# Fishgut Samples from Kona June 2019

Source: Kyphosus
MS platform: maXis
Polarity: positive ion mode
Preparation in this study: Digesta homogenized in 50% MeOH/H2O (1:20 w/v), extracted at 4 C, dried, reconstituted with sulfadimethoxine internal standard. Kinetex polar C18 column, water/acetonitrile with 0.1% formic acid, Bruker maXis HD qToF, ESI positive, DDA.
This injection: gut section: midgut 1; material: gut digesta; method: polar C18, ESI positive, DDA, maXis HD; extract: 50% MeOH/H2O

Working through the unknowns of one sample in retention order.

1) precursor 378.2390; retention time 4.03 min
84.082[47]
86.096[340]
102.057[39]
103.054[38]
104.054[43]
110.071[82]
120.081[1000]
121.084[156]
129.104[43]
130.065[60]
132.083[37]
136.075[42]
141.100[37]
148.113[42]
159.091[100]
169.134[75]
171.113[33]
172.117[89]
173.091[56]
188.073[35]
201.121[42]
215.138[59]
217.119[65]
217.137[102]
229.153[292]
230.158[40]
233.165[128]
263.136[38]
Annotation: [M+H]+ of C20H31N3O4; a weak lead is Phe-Leu-Val, CC(C)CC(NC(=O)C(N)Cc1ccccc1)C(=O)NC(C(=O)O)C(C)C or something close to it. Confidence 0.52.
Peaks:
233.165 = C14H21N2O+
217.119 = C9H17N2O4+
215.138 = C10H19N2O3+
169.134 = C9H17N2O+
159.091 = C10H11N2+
148.113 = C10H14N+
136.075 = C8H10NO+
130.065 = C9H8N+
120.081 = C8H10N+
110.071 = C5H8N3+
86.096 = C5H12N+
84.082 = C5H10N+

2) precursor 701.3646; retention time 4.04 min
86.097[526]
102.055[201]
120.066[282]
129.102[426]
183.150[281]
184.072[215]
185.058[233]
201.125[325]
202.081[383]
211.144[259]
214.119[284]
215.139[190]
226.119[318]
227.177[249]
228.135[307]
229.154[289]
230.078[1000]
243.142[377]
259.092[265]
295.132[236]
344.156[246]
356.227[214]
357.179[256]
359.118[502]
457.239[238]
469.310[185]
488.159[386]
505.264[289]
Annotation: Low-mass fragments fit 120.066 C4H10NO3+, 102.055 C4H8NO2+, 86.097 C5H12N+.

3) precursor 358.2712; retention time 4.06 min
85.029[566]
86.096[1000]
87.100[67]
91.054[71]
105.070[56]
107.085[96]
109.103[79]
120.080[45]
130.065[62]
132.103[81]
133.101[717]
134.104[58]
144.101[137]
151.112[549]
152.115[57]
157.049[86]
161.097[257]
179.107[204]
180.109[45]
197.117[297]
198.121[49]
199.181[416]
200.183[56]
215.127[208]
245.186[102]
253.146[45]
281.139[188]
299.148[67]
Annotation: C18H36N3O4+; most likely C18H35N3O4 as [M+H]+. No structure assigned. This scan alone may not settle the call. Confidence 0.82.
Peaks:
245.186 = C12H25N2O3+
199.181 = C11H23N2O+
197.117 = C11H17O3+
179.107 = C11H15O2+
161.097 = C11H13O+
157.049 = C7H9O4+
151.112 = C10H15O+
133.101 = C10H13+
132.103 = C6H14NO2+
130.065 = C9H8N+
120.080 = C8H10N+
107.085 = C8H11+
105.070 = C8H9+
91.054 = C7H7+
86.096 = C5H12N+
85.029 = C4H5O2+
Chance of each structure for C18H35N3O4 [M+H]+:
Leu-leu-leu, CC(C)CC(N)C(=O)NC(CC(C)C)C(=O)NC(CC(C)C)C(=O)O, p=0.10
Leu-Leu-Ile, CCC(C)C(NC(=O)C(CC(C)C)NC(=O)C(N)CC(C)C)C(=O)O, p=0.03
Ile-Ile-Ile, CCC(C)C(N)C(=O)NC(C(=O)NC(C(=O)O)C(C)CC)C(C)CC, p=0.03
something else, p=0.84
